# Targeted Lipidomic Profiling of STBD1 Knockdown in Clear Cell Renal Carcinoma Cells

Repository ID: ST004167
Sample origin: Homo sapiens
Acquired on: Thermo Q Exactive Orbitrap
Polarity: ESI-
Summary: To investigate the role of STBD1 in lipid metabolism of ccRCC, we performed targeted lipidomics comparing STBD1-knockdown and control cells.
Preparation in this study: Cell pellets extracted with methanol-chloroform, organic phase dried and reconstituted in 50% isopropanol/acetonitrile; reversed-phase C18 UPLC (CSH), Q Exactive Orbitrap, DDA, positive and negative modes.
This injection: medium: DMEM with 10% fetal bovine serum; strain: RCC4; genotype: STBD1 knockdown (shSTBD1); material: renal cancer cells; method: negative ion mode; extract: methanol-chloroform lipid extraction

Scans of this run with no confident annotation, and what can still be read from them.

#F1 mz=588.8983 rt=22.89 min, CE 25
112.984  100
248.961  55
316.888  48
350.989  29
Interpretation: Reads as inorganic or metal-containing ion. Estimated probability 0.65.

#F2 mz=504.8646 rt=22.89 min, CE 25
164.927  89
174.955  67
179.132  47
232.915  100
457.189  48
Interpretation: Reads as inorganic or metal-containing ion. Estimated probability 0.65.

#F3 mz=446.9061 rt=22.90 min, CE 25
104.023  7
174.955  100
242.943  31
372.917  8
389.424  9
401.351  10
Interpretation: Reads as inorganic or metal-containing ion. Estimated probability 0.65.

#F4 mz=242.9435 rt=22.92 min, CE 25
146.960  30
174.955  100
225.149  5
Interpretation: Reads as inorganic or metal-containing ion. This scan alone may not settle the call. Estimated probability 0.78.

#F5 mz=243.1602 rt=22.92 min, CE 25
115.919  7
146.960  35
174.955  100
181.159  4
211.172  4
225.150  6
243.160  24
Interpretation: Best ion formula, uncertain: C13H23O4-. Much of the strong signal is not assigned to this ion. The spectrum may be mixed.

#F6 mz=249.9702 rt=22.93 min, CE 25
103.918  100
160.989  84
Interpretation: Reads as inorganic or metal-containing ion. This scan alone may not settle the call. Estimated probability 0.78. The spectrum may be mixed.

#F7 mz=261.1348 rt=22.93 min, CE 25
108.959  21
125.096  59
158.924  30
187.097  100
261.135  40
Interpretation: Best ion formula, uncertain: C12H21O6-.

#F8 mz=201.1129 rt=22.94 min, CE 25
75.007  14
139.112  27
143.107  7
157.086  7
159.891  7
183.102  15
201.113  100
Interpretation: Best ion formula, uncertain: C10H17O4-.

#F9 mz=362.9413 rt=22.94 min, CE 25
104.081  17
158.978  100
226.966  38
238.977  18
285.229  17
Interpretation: Reads as inorganic or metal-containing ion. Estimated probability 0.65.

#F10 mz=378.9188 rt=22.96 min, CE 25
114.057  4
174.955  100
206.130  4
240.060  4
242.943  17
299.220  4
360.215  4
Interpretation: Reads as inorganic or metal-containing ion. This scan alone may not settle the call. Estimated probability 0.78.

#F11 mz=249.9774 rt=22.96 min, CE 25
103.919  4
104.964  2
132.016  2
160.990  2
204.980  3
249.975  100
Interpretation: Reads as inorganic or metal-containing ion. Estimated probability 0.65.

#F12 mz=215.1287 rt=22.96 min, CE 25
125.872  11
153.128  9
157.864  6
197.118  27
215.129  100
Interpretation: Likely formula C11H20O4 ([M-H]-, ion C11H19O4-). Estimated probability 0.82.
Peak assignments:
215.129: C11H19O4- (precursor)
197.118: C11H17O3- (loss of H2O)
153.128: C10H17O- (loss of CH2O3)
Possible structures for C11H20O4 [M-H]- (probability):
Undecanedioic acid, O=C(O)CCCCCCCCCC(=O)O, p=0.30
something else, p=0.70

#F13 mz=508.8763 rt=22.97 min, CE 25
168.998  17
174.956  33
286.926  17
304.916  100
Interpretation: Reads as inorganic or metal-containing ion. Estimated probability 0.65.

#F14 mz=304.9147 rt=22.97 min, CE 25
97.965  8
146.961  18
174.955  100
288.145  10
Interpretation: Reads as inorganic or metal-containing ion. Estimated probability 0.65.

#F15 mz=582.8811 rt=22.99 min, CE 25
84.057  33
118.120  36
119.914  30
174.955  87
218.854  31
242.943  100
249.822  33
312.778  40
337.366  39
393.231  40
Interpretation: Reads as inorganic or metal-containing ion. Estimated probability 0.65.
